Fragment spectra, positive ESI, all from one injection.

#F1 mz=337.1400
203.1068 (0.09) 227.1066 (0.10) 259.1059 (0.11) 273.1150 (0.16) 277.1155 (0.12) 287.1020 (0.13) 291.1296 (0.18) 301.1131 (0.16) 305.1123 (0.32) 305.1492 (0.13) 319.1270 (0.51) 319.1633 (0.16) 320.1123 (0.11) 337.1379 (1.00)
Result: Tentative composition C16H21N2O6+. It comes off at 209 s.
Peaks: m/z 203.1068 C13H15O2+; m/z 227.1066 C15H15O2+; m/z 259.1059 C11H17NO6+•; m/z 287.1020 C15H15N2O4+ (loss of CH6O2); m/z 305.1123 C15H17N2O5+ (loss of CH4O); m/z 320.1123 C16H18NO6+ (loss of NH3); m/z 337.1379 C16H21N2O6+ (precursor)

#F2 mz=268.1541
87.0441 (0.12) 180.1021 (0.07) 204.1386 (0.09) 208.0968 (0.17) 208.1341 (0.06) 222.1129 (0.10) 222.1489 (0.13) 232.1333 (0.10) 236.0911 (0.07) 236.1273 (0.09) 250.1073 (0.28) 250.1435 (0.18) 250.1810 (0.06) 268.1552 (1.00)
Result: Tentative composition C14H22NO4+. It comes off at 210 s.
Peaks: m/z 87.0441 C4H7O2+; m/z 180.1021 C10H14NO2+ (loss of C4H8O2); m/z 204.1386 C13H18NO+ (loss of CH2O2 + H2O); m/z 208.0968 C11H14NO3+ (loss of C3H8O); m/z 208.1341 C12H18NO2+ (loss of C2H4O2); m/z 222.1129 C12H16NO3+ (loss of C2H6O); m/z 222.1489 C13H20NO2+ (loss of CH2O2); m/z 232.1333 C14H18NO2+ (loss of 2 H2O); m/z 236.1273 C13H18NO3+ (loss of CH4O); m/z 250.1435 C14H20NO3+ (loss of H2O); m/z 268.1552 C14H22NO4+ (precursor)

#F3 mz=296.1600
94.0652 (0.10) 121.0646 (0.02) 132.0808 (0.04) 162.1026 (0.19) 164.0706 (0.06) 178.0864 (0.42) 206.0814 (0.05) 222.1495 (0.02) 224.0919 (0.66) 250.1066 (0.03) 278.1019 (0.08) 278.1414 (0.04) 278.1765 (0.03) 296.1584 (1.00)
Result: Tentative formulas, best first: C14H22N3O4+, score 0.31. By mass alone: 162.1026 C9H12N3+, 132.0808 C9H10N+, 94.0652 C6H8N+. It comes off at 211 s.

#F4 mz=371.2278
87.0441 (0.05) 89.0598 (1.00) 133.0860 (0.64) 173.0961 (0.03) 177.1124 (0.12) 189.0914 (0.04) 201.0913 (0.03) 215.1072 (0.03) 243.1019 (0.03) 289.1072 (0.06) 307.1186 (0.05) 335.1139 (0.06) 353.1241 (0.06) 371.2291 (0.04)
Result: [M+H]+ of C16H34O9; best candidate, uncertain: Octaethylene glycol, OCCOCCOCCOCCOCCOCCOCCOCCO. It comes off at 213 s.
Peaks: m/z 87.0441 C4H7O2+; m/z 89.0598 C4H9O2+; m/z 133.0860 C6H13O3+; m/z 177.1124 C8H17O4+; m/z 371.2291 C16H35O9+ (precursor)
Candidates for C16H34O9 [M+H]+, with the chance of each: Octaethylene glycol, OCCOCCOCCOCCOCCOCCOCCOCCO, p=0.64; other, p=0.36

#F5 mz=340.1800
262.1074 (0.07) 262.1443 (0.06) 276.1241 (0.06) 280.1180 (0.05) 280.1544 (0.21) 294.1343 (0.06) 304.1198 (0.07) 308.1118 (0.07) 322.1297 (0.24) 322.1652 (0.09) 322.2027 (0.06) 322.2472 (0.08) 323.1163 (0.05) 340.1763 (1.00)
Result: Likely calcium adduct ion: CaC16H30NO4+. It comes off at 213 s.

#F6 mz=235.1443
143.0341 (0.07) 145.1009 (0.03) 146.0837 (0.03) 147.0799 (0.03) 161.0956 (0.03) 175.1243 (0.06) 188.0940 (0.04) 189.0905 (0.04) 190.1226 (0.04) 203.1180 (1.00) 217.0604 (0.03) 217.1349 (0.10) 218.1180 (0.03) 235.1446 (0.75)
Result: C13H19N2O2+; most likely C13H18N2O2 as [M+H]+. No structure assigned. It comes off at 214 s.
Peaks: m/z 203.1180 C12H15N2O+ (loss of CH4O); m/z 235.1446 C13H19N2O2+ (precursor)

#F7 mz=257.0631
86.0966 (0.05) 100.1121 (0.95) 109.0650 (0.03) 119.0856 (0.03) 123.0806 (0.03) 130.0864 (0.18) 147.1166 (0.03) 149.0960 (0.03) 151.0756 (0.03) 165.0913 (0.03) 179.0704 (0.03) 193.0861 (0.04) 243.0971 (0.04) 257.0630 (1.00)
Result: Not annotated. It comes off at 217 s.

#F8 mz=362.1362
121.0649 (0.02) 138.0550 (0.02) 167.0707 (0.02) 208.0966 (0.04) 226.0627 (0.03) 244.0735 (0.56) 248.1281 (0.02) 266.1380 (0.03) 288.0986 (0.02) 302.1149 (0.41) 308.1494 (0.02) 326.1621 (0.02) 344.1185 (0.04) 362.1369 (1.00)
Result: Tentative formulas, best first: C15H25NO7P+, score 0.08. Neutral losses: C2H4O2 to 302.1149. It comes off at 220 s.

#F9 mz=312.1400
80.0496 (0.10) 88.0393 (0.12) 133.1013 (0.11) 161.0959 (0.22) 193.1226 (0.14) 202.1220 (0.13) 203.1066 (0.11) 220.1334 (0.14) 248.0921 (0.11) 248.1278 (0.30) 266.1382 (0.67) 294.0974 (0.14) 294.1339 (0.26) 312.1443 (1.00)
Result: By mass alone: 133.1013 C10H13+, 88.0393 C3H6NO2+, 80.0496 C5H6N+. It comes off at 222 s.

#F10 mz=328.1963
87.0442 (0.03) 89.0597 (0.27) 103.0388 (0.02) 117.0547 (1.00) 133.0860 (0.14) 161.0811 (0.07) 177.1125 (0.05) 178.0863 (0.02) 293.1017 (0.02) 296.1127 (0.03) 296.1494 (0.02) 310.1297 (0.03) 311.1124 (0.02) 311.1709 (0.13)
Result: Likely COC(=O)COCCOCCOCCOCCOCCO (C13H26O8, [M+NH4]+). Class: Carboxylic acids and derivatives. It comes off at 223 s.
Peaks: m/z 89.0597 C4H9O2+; m/z 117.0547 C5H9O3+; m/z 133.0860 C6H13O3+; m/z 161.0811 C7H13O4+; m/z 177.1125 C8H17O4+; m/z 311.1709 C13H27O8+ (loss of NH3)
Candidates for C13H26O8 [M+NH4]+, with the chance of each: COC(=O)COCCOCCOCCOCCOCCO, p=0.72; other, p=0.28

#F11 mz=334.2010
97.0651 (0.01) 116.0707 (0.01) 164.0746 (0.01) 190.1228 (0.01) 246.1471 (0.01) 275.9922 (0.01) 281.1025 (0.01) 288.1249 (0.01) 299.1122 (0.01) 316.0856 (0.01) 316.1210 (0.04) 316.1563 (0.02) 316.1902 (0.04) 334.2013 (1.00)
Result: The ion is C19H28NO4+. It comes off at 226 s.

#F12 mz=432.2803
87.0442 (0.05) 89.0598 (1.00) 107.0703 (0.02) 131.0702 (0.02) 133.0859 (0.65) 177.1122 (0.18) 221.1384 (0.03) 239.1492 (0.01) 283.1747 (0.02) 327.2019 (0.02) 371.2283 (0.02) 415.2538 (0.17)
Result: Likely Nonaethylene glycol, OCCOCCOCCOCCOCCOCCOCCOCCOCCO (C18H38O10, [M+NH4]+). It comes off at 227 s.
Peaks: m/z 87.0442 C4H7O2+; m/z 89.0598 C4H9O2+; m/z 133.0859 C6H13O3+; m/z 177.1122 C8H17O4+; m/z 415.2538 C18H39O10+ (loss of NH3)
Candidates for C18H38O10 [M+NH4]+, with the chance of each: Nonaethylene glycol, OCCOCCOCCOCCOCCOCCOCCOCCOCCO, p=0.88; other, p=0.12

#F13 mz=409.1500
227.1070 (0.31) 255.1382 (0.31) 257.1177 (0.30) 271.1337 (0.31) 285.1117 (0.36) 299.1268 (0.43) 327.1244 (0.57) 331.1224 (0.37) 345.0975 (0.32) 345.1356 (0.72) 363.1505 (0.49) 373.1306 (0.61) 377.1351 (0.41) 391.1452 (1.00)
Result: Unassigned. It comes off at 228 s.

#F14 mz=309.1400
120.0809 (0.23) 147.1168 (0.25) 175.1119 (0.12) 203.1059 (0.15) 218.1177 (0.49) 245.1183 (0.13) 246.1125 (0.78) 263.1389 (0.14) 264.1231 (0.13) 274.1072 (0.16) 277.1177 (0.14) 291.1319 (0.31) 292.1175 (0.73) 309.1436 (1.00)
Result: Likely calcium adduct ion: CaC10H27N3O3S+. It comes off at 229 s.

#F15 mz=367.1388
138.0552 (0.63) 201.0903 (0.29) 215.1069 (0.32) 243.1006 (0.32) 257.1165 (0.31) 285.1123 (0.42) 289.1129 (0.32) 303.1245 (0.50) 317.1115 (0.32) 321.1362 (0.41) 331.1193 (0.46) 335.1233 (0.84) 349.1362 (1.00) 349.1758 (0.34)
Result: By mass alone: 138.0552 C7H8NO2+. It comes off at 230 s.

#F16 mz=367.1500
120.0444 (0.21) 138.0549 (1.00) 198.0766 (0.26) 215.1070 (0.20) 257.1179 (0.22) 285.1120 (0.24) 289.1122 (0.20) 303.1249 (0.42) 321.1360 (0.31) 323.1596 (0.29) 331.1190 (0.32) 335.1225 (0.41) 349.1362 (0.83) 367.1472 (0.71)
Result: Neutral losses: CO2 to 323.1596. By mass alone: 138.0549 C7H8NO2+. It comes off at 232 s.

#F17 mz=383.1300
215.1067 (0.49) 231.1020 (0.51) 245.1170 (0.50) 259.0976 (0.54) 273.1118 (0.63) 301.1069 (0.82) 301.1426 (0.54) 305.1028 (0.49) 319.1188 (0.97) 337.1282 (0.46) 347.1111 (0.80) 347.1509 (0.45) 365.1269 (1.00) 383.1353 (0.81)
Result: Likely calcium adduct ion: CaC18H28O4Cl+. It comes off at 232 s.

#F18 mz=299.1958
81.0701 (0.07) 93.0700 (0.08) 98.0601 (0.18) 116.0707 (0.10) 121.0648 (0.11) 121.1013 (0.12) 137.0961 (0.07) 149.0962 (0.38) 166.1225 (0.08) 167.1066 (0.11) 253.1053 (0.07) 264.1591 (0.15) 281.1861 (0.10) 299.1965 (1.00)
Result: Tentative formulas, best first: C15H27N2O4+, score 0.81. Top candidate: [M+H]+ of C15H26N2O4. If C15H27N2O4+: assigned ions: 281.1861 C15H25N2O3+, 264.1591 C15H22NO3+, 167.1066 C10H15O2+, 166.1225 C10H16NO+, 149.0962 C10H13O+, 137.0961 C9H13O+, 121.1013 C9H13+, 121.0648 C8H9O+, 116.0707 C5H10NO2+, 98.0601 C5H8NO+, 93.0700 C7H9+, 81.0701 C6H9+. Neutral losses: H2O to 281.1861, H2O + NH3 to 264.1591. It comes off at 233 s.

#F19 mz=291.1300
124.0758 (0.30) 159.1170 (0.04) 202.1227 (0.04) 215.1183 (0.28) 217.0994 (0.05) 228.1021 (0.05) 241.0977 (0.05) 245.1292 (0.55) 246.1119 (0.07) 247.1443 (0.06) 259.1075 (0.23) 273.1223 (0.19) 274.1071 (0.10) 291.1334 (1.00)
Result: By mass alone: 124.0758 C7H10NO+. It comes off at 233 s.

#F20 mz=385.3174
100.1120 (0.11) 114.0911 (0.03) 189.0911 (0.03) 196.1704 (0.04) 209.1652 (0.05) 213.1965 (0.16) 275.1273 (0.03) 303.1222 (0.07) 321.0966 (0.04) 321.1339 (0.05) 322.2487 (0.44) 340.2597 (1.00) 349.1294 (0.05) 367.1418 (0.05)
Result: Tentative formulas, best first: C20H41N4O3+, score 0.37. Neutral losses: C2H7N to 340.2597. By mass alone: 100.1120 C6H14N+. It comes off at 234 s.

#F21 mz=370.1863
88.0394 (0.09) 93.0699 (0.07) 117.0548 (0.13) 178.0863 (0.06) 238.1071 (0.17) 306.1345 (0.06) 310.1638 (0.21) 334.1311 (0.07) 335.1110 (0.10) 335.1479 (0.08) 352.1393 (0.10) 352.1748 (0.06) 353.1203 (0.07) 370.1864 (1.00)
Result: Tentative composition C18H28NO7+. It comes off at 239 s.
Peaks: m/z 88.0394 C3H6NO2+; m/z 93.0699 C7H9+; m/z 117.0548 C5H9O3+; m/z 178.0863 C10H12NO2+; m/z 238.1071 C12H16NO4+; m/z 306.1345 C16H20NO5+ (loss of C2H8O2); m/z 335.1479 C18H23O6+ (loss of H2O + NH3); m/z 352.1748 C18H26NO6+ (loss of H2O); m/z 370.1864 C18H28NO7+ (precursor)

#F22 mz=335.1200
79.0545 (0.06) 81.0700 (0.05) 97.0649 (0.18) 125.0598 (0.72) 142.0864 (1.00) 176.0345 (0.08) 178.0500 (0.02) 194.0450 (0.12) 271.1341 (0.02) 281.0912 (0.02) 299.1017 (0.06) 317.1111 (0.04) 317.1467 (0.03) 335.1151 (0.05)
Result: Tentative formulas, best first: C11H19N4O8+, score 0.62. Top candidate: [M+H]+ of C11H18N4O8. If C11H19N4O8+: peaks explained: 194.0450 C9H8NO4+, 176.0345 C9H6NO3+, 142.0864 C7H12NO2+, 125.0598 C7H9O2+, 97.0649 C6H9O+, 81.0700 C6H9+, 79.0545 C6H7+. It comes off at 243 s.

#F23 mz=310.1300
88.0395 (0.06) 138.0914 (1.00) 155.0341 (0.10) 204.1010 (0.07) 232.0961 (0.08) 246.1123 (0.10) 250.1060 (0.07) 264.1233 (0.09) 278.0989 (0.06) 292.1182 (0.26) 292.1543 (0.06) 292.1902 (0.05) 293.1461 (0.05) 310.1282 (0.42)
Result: C15H20NO6+; most likely C15H19NO6 as [M+H]+. No structure assigned. It comes off at 244 s.
Peaks: m/z 88.0395 C3H6NO2+; m/z 138.0914 C8H12NO+; m/z 155.0341 C7H7O4+; m/z 204.1010 C12H14NO2+; m/z 232.0961 C13H14NO3+ (loss of C2H6O3); m/z 246.1123 C14H16NO3+ (loss of CH2O2 + H2O); m/z 264.1233 C14H18NO4+ (loss of CH2O2); m/z 292.1182 C15H18NO5+ (loss of H2O); m/z 310.1282 C15H20NO6+ (precursor)

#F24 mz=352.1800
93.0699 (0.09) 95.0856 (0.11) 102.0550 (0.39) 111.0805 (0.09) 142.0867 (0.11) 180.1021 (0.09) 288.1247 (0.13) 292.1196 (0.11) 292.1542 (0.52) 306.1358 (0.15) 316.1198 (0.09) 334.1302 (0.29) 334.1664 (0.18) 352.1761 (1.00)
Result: Likely calcium adduct ion: CaC17H30NO4+. It comes off at 245 s.

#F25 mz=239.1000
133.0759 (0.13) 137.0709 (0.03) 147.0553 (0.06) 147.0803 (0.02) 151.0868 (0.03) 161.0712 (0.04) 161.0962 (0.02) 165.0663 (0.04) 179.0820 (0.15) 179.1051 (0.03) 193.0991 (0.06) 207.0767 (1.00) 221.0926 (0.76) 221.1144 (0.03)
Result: C11H15N2O4+; most likely C11H14N2O4 as [M+H]+. No structure assigned. It comes off at 246 s.
Peaks: m/z 133.0759 C8H9N2+; m/z 147.0553 C8H7N2O+ (loss of C3H8O3); m/z 179.0820 C9H11N2O2+ (loss of C2H4O2); m/z 207.0767 C10H11N2O3+ (loss of CH4O); m/z 221.0926 C11H13N2O3+ (loss of H2O)

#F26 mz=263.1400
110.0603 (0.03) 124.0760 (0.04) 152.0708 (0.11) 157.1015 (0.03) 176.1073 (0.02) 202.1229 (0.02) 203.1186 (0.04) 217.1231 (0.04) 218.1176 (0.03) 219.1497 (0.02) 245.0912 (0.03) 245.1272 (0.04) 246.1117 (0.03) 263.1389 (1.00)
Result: Tentative composition C14H19N2O3+. This scan alone may not settle the call. It comes off at 246 s.
Peaks: m/z 110.0603 C6H8NO+; m/z 124.0760 C7H10NO+; m/z 152.0708 C8H10NO2+; m/z 157.1015 C12H13+; m/z 176.1073 C11H14NO+ (loss of C3H5NO2); m/z 202.1229 C13H16NO+ (loss of CH3NO2); m/z 203.1186 C12H15N2O+ (loss of C2H4O2); m/z 218.1176 C13H16NO2+ (loss of CH3NO); m/z 219.1497 C13H19N2O+ (loss of CO2); m/z 246.1117 C14H16NO3+ (loss of NH3); m/z 263.1389 C14H19N2O3+ (precursor)

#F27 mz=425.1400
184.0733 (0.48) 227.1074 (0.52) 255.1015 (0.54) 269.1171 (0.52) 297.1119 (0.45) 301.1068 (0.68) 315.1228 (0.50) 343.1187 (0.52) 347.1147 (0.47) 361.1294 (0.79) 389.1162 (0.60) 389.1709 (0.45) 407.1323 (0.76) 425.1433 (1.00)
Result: Likely calcium adduct ion: CaC15H31NO8S+. This scan alone may not settle the call. It comes off at 249 s.

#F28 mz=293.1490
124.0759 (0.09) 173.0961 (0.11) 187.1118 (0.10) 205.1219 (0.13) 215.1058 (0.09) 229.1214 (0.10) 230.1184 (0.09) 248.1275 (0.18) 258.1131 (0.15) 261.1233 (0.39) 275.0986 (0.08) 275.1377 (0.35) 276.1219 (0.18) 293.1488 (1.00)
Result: Tentative composition C15H21N2O4+. It comes off at 249 s.
Peaks: m/z 124.0759 C7H10NO+; m/z 173.0961 C12H13O+; m/z 187.1118 C13H15O+; m/z 205.1219 C13H17O2+ (loss of C2H4N2O2); m/z 215.1058 C14H15O2+ (loss of CH6N2O2); m/z 230.1184 C14H16NO2+ (loss of CH5NO2); m/z 248.1275 C14H18NO3+ (loss of CH3NO); m/z 258.1131 C15H16NO3+ (loss of H2O + NH3); m/z 261.1233 C14H17N2O3+ (loss of CH4O); m/z 293.1488 C15H21N2O4+ (precursor)
Candidates for C15H20N2O4 [M+H]+, with the chance of each: Bripiodionen, CC(C)C1OC(=C2C(=O)C(CC(N)=O)N=C2O)C=CC1C, p=0.16; Epiderstatin, CC1CC(C)C(O)=NC1=CC(=O)CC1CC(=O)N=C(O)C1, p=0.07; other, p=0.77

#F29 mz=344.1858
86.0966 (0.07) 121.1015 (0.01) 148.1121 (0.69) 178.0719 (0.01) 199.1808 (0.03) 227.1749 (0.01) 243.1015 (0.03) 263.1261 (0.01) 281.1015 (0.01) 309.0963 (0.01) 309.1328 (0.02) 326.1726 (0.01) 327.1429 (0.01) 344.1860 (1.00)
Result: Tentative composition C20H26NO4+. It comes off at 250 s.
Peaks: m/z 86.0966 C5H12N+; m/z 148.1121 C10H14N+; m/z 344.1860 C20H26NO4+ (precursor)

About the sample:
Source given for the study: environmental samples
Acquired on: Q Exactive
Study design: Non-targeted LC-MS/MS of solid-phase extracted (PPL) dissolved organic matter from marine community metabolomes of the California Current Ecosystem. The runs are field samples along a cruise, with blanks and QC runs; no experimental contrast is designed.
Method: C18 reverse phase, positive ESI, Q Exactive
Latitude and longitude as deposited: 34.85 N, 121.55 W
Material: seawater dissolved organic matter
Extract: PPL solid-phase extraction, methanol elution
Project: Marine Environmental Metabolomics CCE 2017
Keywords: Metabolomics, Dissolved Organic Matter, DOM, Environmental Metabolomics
